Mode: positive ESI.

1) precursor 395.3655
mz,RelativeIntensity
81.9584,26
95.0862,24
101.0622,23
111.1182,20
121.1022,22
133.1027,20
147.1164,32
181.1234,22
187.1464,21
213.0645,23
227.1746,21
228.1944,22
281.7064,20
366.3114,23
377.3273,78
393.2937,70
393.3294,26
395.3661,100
Low-mass fragments fit 147.1164 C11H15+, 121.1022 C9H13+, 95.0862 C7H11+. No formula scored well. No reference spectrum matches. Observed at 474 s.

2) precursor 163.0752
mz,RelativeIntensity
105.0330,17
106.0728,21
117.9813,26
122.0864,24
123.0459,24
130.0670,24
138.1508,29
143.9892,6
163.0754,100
Ion formula probably C10H11O2+. Observed at 474 s.

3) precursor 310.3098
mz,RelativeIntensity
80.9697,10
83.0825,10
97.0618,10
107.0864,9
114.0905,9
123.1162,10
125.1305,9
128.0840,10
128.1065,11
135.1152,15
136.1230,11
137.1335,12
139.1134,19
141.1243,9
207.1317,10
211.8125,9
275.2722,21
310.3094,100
Likely the lipid FA 20:1 amide (C20H39NO, [M+H]+). Observed at 478 s.

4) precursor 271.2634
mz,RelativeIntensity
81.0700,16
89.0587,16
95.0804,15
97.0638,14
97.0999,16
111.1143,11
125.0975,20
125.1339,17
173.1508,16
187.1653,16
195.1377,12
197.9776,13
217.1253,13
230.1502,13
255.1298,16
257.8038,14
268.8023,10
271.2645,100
Ion formula probably C17H35O2+. Observed at 481 s.

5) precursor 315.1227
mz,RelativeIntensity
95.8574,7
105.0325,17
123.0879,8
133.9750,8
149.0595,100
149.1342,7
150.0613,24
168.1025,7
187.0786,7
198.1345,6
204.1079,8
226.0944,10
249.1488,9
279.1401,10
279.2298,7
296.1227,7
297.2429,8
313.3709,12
Ion formula probably C18H19O5+. (p = 0.62). Observed at 483 s.
Candidates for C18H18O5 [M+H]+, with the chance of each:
  Diethylene glycol dibenzoate, O=C(OCCOCCOC(=O)c1ccccc1)c1ccccc1 (0.40)
  not listed (0.60)
Assigned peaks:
  105.0325 C7H5O+
  149.0595 C9H9O2+

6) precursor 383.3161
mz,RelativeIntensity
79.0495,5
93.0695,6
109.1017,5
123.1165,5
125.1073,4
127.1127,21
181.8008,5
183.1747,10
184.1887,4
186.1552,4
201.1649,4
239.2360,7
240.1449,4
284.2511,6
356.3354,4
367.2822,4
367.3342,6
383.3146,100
Ion formula probably C23H43O4+. Observed at 489 s.

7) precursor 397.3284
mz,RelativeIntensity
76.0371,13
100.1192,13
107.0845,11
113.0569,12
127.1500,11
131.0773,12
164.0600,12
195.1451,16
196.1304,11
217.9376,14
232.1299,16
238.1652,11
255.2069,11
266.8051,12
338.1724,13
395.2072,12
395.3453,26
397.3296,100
Ion formula probably C22H46NaO4+. Another ion of the same compound would help confirm this. Much of the strong signal is not assigned to this ion. Observed at 489 s.

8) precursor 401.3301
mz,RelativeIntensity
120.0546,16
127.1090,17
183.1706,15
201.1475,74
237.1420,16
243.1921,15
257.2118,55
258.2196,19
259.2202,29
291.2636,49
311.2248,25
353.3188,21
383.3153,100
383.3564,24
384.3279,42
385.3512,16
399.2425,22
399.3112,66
No formula scored well. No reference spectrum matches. Observed at 492 s.

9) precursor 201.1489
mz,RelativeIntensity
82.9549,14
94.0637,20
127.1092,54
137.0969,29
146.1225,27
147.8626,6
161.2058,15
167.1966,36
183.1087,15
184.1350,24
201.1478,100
Ion formula probably C11H21O3+. This scan alone may not settle the call. Observed at 492 s.

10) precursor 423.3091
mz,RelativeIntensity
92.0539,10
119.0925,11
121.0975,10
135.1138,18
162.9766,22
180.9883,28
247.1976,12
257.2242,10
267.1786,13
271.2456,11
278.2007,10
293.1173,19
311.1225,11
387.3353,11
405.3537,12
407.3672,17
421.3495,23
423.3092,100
Ion formula probably C23H44NaO5+. Another ion of the same compound would help confirm this. Observed at 493 s.

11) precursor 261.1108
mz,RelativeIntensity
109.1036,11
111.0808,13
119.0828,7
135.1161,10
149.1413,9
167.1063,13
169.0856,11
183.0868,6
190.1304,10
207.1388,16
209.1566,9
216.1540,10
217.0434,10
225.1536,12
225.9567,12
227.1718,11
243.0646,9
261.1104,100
Ion formula probably C15H17O4+. This scan alone may not settle the call. Observed at 496 s.

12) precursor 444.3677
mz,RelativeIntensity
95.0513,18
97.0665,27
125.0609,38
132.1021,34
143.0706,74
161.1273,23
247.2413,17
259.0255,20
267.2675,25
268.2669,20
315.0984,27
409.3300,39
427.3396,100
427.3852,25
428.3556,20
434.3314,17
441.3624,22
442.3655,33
Ion formula probably C25H50NO5+. This scan alone may not settle the call. Observed at 501 s.

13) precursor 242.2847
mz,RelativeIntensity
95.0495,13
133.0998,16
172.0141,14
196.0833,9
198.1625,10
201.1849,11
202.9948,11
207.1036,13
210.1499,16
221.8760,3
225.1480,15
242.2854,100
The ion is C16H36N+. Observed at 516 s.

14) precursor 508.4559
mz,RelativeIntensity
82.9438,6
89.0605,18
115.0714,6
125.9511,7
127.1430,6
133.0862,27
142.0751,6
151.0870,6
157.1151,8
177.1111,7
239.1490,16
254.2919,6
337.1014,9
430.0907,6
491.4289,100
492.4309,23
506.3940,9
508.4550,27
Likely formula C28H58O6 ([M+NH4]+, ion C28H62NO6+). This scan alone may not settle the call. (p = 0.85). Observed at 523 s.
Candidates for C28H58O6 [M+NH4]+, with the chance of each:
  2-[2-[2-[2-(2-octadecoxyethoxy)ethoxy]ethoxy]ethoxy]ethanol, CCCCCCCCCCCCCCCCCCOCCOCCOCCOCCOCCO (0.36)
  not listed (0.64)
Assigned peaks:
  239.1490 C10H23O6+
  491.4289 C28H59O6+ (NH3 lost)
  508.4550 C28H62NO6+ precursor

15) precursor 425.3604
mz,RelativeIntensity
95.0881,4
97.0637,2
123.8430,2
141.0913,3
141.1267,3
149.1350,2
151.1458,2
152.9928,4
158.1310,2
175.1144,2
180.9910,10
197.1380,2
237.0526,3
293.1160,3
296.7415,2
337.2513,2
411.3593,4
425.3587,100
Ion formula probably C24H50NaO4+. Another ion of the same compound would help confirm this. Observed at 524 s.

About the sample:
Organism or sample type: Homo sapiens
Mass spectrometer: maXis
Preparation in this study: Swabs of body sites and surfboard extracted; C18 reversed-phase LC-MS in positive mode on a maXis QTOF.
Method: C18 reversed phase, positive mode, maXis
Material: skin swab: Foot
Dataset: Surferbiome Ireland
